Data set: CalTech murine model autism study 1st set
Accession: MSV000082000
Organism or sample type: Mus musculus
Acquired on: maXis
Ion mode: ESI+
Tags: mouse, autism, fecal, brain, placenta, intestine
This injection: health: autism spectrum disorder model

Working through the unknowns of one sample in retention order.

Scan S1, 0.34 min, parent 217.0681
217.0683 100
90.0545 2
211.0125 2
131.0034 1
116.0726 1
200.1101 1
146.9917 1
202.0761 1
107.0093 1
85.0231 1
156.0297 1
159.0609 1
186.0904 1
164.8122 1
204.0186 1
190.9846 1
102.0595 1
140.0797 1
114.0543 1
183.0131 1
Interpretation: Low-mass fragments fit 114.0543 C5H8NO2+.

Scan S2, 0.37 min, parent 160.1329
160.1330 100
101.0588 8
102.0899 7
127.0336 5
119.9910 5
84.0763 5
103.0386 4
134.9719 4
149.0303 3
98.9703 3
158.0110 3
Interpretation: Ion formula C8H18NO2+; adduct and structure open. A better scan would help confirm this.

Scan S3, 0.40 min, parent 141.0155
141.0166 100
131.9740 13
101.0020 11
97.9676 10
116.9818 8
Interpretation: Likely inorganic or metal-containing ion.

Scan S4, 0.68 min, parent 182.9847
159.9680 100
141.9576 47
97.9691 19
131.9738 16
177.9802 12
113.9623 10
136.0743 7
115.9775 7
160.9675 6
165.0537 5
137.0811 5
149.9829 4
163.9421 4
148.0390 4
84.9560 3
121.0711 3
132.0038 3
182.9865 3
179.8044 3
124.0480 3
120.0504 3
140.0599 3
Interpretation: Likely inorganic or metal-containing ion.

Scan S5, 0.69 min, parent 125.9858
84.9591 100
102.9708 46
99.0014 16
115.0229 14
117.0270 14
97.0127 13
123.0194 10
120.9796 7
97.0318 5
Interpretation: Reads as calcium adduct ion (CaC3H4NO2+). A better scan would help confirm this.

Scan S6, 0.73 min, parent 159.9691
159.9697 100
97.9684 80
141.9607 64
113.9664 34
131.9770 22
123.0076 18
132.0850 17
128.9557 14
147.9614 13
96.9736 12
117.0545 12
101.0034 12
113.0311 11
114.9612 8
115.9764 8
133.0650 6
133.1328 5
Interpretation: Likely inorganic or metal-containing ion.

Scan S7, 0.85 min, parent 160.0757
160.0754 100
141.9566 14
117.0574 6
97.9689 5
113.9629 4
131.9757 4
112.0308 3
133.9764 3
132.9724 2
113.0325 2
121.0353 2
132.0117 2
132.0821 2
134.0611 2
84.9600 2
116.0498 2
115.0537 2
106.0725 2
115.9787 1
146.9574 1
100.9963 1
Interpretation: Ion formula C10H10NO+; adduct and structure open. A better scan would help confirm this.

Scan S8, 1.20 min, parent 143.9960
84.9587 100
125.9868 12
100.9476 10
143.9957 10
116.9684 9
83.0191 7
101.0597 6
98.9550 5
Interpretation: Likely inorganic or metal-containing ion.
